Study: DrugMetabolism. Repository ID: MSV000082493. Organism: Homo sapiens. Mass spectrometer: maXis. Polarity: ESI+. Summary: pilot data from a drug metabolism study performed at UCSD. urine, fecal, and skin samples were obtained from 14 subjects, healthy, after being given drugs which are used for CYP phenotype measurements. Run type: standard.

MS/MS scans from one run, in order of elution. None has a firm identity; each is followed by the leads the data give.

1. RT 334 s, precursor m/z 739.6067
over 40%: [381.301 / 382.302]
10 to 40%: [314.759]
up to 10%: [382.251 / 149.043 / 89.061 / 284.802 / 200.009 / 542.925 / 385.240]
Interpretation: Ion formula C42H84NaO8+; adduct and structure open. A better scan would help confirm this. Confidence 0.94.
Peaks: m/z 149.043 C5H9O5+; m/z 381.301 C23H41O4+

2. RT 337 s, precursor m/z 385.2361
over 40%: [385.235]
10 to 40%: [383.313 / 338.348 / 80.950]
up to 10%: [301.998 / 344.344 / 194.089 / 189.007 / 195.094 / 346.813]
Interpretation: Ion formula C22H34NaO4+; adduct and structure open. This ion alone may not settle the call.

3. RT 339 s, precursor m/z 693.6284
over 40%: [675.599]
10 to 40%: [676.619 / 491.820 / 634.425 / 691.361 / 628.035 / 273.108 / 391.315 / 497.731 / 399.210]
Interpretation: Ion formula probably C44H82N2NaO2+. This ion alone may not settle the call.

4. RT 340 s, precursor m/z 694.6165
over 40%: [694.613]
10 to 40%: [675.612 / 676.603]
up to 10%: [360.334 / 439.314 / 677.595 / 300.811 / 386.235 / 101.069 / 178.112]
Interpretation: Mass differences fit H2O to 676.603. Fragments with one fitting formula: 101.069 C4H9N2O+. No formula scored well. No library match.

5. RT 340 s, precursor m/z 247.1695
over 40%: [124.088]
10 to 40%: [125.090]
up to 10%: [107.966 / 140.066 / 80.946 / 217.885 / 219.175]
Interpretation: Ion formula probably C16H23O2+. A better scan would help confirm this. Confidence 0.76.

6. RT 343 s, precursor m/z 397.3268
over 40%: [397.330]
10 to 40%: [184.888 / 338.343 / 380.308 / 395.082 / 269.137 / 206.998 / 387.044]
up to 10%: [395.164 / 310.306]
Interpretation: Ion formula C22H46NaO4+; adduct and structure open. This ion alone may not settle the call.

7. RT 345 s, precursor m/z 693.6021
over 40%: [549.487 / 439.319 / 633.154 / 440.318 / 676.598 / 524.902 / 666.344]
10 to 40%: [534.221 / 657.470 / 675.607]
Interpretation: Ion formula probably C43H81O6+.

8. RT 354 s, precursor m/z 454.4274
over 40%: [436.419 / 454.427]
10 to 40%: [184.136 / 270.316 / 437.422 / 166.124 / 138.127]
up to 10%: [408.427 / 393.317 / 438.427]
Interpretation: Ion formula C28H56NO3+; adduct and structure open. A better scan would help confirm this.
